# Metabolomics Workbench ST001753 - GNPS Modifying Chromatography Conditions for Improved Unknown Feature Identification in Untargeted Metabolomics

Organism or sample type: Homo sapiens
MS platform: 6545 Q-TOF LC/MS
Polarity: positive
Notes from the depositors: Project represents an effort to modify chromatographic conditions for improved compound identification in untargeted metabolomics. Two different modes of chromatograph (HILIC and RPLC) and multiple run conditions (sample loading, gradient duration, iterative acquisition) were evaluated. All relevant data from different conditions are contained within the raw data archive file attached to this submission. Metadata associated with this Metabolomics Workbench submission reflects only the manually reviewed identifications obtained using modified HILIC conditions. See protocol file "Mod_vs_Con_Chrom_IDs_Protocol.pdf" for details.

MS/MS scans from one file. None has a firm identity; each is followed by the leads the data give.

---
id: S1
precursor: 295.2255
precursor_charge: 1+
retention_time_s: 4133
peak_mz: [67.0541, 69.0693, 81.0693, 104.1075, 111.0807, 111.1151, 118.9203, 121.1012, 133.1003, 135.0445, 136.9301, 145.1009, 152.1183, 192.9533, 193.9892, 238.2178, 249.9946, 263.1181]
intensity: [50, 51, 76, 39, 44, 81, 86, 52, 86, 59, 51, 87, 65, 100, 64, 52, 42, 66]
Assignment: Ion formula probably C18H31O3+. Some main peaks are unassigned, so the spectrum may be mixed.

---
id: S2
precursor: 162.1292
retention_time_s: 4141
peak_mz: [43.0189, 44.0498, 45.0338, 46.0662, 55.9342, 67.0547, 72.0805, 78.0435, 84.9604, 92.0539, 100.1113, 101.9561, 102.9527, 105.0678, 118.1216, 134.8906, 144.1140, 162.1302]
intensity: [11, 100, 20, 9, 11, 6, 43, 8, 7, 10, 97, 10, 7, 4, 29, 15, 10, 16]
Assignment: Low-mass fragments fit 100.1113 C6H14N+, 72.0805 C4H10N+, 67.0547 C5H7+, 44.0498 C2H6N+.

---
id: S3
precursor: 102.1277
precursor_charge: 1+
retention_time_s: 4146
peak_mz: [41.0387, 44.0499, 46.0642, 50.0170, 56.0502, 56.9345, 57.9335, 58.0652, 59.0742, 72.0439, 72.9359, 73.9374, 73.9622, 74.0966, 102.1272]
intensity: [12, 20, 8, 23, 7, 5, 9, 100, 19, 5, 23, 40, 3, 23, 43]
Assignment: Tentatively Triethylamine, CCN(CC)CC (C6H15N, [M+H]+).
Fragment ions: m/z 41.0387 C3H5+ | m/z 44.0499 C2H6N+ | m/z 46.0642 C2H8N+ | m/z 58.0652 C3H8N+ | m/z 74.0966 C4H12N+ | m/z 102.1272 C6H16N+ (precursor)
Ranked candidates for C6H15N [M+H]+: Triethylamine, CCN(CC)CC: 0.59 | something else: 0.41

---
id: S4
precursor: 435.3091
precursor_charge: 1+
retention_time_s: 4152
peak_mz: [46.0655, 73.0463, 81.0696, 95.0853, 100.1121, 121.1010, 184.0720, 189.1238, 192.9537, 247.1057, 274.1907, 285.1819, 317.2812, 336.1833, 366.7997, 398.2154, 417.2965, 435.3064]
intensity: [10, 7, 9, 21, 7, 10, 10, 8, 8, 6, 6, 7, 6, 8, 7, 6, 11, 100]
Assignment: Low-mass fragments fit 121.1010 C9H13+, 100.1121 C6H14N+, 95.0853 C7H11+, 81.0696 C6H9+, 46.0655 C2H8N+.

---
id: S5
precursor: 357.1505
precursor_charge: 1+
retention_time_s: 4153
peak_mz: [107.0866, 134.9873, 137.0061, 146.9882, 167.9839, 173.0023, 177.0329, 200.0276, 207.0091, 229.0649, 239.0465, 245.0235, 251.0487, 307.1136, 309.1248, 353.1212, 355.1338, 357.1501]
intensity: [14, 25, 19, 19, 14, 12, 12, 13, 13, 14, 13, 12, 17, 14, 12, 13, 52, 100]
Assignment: Unassigned.

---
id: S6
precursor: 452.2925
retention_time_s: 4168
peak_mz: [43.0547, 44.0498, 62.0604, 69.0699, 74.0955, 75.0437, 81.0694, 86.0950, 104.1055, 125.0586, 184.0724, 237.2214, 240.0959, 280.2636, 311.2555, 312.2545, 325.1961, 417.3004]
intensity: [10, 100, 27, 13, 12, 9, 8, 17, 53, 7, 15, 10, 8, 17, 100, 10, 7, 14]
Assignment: Low-mass fragments fit 81.0694 C6H9+, 75.0437 C3H7O2+, 69.0699 C5H9+, 62.0604 C2H8NO+, 44.0498 C2H6N+, 43.0547 C3H7+.

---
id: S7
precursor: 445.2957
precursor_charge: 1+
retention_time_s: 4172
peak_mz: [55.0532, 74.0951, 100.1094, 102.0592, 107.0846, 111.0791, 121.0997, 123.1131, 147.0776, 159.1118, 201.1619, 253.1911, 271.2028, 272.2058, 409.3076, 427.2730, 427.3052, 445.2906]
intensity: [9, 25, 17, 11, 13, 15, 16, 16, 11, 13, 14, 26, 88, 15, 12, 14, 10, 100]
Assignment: Low-mass fragments fit 107.0846 C8H11+.

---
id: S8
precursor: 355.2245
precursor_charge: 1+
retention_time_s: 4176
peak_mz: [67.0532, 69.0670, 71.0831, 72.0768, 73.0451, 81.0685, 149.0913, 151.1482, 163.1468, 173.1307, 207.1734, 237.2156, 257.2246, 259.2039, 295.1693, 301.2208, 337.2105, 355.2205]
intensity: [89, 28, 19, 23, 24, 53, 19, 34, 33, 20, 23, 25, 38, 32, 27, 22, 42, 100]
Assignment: Low-mass fragments fit 151.1482 C11H19+, 149.0913 C5H13N2O3+.
